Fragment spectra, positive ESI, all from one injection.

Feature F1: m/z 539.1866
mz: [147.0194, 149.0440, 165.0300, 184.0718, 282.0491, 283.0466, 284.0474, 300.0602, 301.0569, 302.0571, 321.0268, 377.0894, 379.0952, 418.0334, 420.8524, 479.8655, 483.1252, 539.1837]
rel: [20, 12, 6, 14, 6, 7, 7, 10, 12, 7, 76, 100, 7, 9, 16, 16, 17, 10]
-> Losses from the precursor: C4H8 to 483.1252. Low-mass fragments fit 149.0440 C5H9O5+. Retention time: 18.9 min.

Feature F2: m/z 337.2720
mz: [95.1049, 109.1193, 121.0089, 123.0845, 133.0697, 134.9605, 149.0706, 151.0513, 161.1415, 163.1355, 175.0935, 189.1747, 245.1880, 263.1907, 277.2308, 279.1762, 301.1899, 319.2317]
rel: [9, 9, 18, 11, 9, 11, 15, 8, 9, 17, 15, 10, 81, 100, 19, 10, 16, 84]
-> Ion formula C21H37O3+; adduct and structure open. A better scan would help confirm this. Some main peaks are unassigned, so the spectrum may be mixed. Retention time: 19.0 min.

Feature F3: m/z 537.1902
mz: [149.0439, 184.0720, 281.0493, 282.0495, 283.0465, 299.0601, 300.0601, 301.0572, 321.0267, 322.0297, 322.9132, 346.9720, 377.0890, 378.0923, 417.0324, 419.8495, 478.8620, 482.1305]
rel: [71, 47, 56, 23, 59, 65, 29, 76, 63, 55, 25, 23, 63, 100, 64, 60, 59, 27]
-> Low-mass fragments fit 149.0439 C5H9O5+. Retention time: 19.1 min.

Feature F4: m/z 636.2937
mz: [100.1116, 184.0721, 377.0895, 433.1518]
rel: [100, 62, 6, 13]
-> Candidate ion formulas, none certain: C30H47NNaO12+ (100% of fragment height). Low-mass fragments fit 100.1116 C6H14N+. Retention time: 19.1 min.

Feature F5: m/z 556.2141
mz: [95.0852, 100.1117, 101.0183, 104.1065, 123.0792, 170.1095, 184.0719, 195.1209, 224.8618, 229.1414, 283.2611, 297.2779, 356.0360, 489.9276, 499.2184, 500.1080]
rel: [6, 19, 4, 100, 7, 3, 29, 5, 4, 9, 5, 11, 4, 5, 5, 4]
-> Low-mass fragments fit 104.1065 C5H14NO+, 100.1117 C6H14N+, 95.0852 C7H11+. Commonly read as 104.1065 (choline), though other structures fit. Retention time: 19.2 min.

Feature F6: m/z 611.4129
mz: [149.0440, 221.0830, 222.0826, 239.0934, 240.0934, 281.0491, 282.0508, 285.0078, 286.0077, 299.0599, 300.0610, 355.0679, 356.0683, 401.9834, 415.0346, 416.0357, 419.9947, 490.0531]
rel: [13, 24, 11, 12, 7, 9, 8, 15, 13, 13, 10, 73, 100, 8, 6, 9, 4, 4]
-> Likely siloxane background ion. Estimated probability 0.95. Retention time: 19.5 min.

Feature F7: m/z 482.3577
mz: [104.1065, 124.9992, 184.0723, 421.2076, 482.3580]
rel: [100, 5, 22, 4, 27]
ion: ["C5H14NO+", "C2H6O4P+", "C5H15NO4P+", null, "C24H53NO6P+ (precursor)"]
-> Probably LPC O-16:0, C24H52NO6P, as [M+H]+. A better scan would help confirm this. Estimated probability 0.73. Retention time: 19.6 min.

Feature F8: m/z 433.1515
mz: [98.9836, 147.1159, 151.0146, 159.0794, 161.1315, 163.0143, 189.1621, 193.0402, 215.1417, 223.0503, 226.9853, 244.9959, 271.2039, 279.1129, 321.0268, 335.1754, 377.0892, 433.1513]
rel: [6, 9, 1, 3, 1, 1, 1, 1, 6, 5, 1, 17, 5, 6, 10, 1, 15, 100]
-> Losses from the precursor: C4H8 to 377.0892. Low-mass fragments fit 161.1315 C12H17+, 147.1159 C11H15+. Retention time: 19.9 min.

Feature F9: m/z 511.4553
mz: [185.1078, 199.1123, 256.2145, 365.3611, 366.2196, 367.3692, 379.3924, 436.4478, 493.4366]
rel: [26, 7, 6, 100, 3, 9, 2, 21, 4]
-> Candidate ion formulas, none certain: C29H59N4O3+ (46% of fragment height). Retention time: 20.2 min.

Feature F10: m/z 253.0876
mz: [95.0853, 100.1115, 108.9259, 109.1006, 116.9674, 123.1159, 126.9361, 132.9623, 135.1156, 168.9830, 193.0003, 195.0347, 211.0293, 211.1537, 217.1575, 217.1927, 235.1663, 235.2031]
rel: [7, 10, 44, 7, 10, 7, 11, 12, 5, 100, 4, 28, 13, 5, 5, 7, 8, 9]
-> Low-mass fragments fit 135.1156 C10H15+, 123.1159 C9H15+, 109.1006 C8H13+, 95.0853 C7H11+. Retention time: 20.5 min.

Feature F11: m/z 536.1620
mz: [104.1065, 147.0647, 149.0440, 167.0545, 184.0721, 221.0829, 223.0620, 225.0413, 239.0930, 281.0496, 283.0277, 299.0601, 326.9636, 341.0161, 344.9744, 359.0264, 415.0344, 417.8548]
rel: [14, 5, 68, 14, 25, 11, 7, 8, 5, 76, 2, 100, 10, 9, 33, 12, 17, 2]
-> Low-mass fragments fit 149.0440 C5H9O5+, 147.0647 C6H11O4+, 104.1065 C5H14NO+. Retention time: 20.7 min.

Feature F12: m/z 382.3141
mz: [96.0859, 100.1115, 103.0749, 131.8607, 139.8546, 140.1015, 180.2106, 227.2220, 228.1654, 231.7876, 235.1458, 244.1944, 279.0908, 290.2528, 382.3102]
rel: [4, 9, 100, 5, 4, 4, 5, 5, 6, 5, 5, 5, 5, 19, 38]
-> Low-mass fragments fit 103.0749 C5H11O2+, 100.1115 C6H14N+. Retention time: 20.8 min.

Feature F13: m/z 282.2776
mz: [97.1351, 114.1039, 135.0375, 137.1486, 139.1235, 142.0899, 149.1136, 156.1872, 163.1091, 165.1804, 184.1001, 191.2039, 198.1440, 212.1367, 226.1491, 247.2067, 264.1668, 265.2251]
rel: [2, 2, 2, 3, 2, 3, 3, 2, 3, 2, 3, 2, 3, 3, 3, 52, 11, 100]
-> Ion formula probably C18H36NO+. Some main peaks are unassigned, so the spectrum may be mixed. Retention time: 21.0 min.

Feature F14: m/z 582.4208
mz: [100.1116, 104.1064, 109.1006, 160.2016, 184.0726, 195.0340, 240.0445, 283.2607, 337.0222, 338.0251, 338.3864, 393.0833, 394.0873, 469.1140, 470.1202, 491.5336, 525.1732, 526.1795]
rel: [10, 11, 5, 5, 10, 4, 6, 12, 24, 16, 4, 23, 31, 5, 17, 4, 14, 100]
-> Low-mass fragments fit 104.1064 C5H14NO+, 100.1116 C6H14N+. Retention time: 21.1 min.

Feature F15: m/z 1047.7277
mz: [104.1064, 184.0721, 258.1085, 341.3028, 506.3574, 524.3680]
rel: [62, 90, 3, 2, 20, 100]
ion: ["C5H14NO+", "C5H15NO4P+", null, null, "C26H53NO6P+", null]
-> Ion formula C52H109N2O14P2+; adduct and structure open. Class: Glycerophospholipids. Estimated probability 0.99. Retention time: 21.2 min.

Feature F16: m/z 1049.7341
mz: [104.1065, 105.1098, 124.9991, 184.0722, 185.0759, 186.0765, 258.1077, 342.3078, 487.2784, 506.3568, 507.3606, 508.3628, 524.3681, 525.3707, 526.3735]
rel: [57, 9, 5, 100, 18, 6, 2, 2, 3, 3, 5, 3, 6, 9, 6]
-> Ion formula probably C52H109N2O14P2+. The selected precursor is its M+2 isotope peak. Estimated probability 0.80. Retention time: 21.3 min.

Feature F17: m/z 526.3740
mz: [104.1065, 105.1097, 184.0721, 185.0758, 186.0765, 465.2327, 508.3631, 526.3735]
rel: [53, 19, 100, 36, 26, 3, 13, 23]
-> Losses from the precursor: H2O to 508.3631. Low-mass fragments fit 104.1065 C5H14NO+. Commonly read as 104.1065 (choline), though other structures fit. Retention time: 21.4 min.

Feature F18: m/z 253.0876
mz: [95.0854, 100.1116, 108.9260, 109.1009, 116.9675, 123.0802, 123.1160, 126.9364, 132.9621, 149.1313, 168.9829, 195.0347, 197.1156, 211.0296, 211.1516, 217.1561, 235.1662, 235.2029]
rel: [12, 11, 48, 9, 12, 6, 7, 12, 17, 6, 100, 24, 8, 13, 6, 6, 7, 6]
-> Low-mass fragments fit 149.1313 C11H17+, 123.1160 C9H15+, 123.0802 C8H11O+, 109.1009 C8H13+, 95.0854 C7H11+. Retention time: 21.6 min.

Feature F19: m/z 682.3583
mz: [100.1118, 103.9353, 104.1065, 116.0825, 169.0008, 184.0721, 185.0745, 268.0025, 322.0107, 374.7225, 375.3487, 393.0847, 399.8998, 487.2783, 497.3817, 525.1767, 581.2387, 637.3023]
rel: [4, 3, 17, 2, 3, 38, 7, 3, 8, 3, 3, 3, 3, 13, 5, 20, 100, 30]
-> Losses from the precursor: C2H7N to 637.3023. Low-mass fragments fit 104.1065 C5H14NO+. Commonly read as 104.1065 (choline), though other structures fit. Retention time: 21.7 min.

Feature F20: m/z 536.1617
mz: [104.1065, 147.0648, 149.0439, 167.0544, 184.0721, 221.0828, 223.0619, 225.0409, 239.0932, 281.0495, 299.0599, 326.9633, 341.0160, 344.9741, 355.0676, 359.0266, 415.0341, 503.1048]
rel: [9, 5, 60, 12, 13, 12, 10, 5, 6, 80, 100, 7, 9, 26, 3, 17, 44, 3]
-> Low-mass fragments fit 149.0439 C5H9O5+, 104.1065 C5H14NO+. Retention time: 21.8 min.

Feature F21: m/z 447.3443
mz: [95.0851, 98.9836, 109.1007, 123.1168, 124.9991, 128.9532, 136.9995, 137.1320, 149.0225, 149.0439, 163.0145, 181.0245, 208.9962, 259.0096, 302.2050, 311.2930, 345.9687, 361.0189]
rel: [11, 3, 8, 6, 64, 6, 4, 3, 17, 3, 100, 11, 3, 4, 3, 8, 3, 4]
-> Low-mass fragments fit 123.1168 C9H15+, 109.1007 C8H13+, 95.0851 C7H11+. Retention time: 22.0 min.

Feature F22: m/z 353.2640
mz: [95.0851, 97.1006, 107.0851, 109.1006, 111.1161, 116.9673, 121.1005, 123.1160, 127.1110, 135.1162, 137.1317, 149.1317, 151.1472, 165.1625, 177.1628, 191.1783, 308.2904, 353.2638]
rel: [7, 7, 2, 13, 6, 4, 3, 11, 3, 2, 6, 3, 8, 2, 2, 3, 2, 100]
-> Candidate ion formulas, none certain: C19H38NaO4+ (82% of fragment height). Low-mass fragments fit 151.1472 C11H19+, 149.1317 C11H17+, 137.1317 C10H17+, 135.1162 C10H15+, 127.1110 C8H15O+, 123.1160 C9H15+, 121.1005 C9H13+, 111.1161 C8H15+, 109.1006 C8H13+, 107.0851 C8H11+, 97.1006 C7H13+, 95.0851 C7H11+. Retention time: 22.1 min.

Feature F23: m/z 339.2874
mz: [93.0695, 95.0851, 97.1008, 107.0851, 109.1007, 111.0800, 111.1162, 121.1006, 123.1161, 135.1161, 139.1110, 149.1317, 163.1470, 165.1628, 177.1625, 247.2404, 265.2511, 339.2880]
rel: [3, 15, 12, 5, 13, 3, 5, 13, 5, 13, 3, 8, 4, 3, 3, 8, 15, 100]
ion: ["C7H9+", "C7H11+", "C7H13+", "C8H11+", "C8H13+", "C7H11O+", "C8H15+", "C9H13+", "C9H15+", "C10H15+", "C9H15O+", "C11H17+", "C12H19+", "C12H21+", "C13H21+", "C18H31+ loss of C3H8O3", "C18H33O+ loss of C3H6O2", "C21H39O3+ (precursor)"]
-> C21H39O3+; most likely C21H40O4 as [M+H-H2O]+. No structure assigned. Estimated probability 0.84. Retention time: 22.2 min.

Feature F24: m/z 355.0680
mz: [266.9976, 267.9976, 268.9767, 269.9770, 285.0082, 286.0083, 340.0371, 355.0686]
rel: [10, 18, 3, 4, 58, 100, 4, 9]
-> Likely siloxane background ion. A better scan would help confirm this. Estimated probability 0.93. Retention time: 22.7 min.

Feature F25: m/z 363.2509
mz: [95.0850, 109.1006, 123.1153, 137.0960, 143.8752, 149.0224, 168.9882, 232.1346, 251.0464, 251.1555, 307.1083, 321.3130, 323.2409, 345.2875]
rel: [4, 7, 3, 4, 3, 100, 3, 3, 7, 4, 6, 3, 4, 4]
ion: [null, "C8H13+", null, null, null, "C8H5O3+", null, null, null, null, null, null, null, null]
-> C22H35O4+; most likely C22H34O4 as [M+H]+. No structure assigned. A better scan would help confirm this. Estimated probability 0.91. Retention time: 22.9 min.

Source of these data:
Organism: Mus musculus
Acquired on: LTQ Orbitrap Velos Pro
Material: lung
Time: 4 days
Method: lipidomics LC-MS/MS positive mode, LTQ Orbitrap Velos Pro
Study: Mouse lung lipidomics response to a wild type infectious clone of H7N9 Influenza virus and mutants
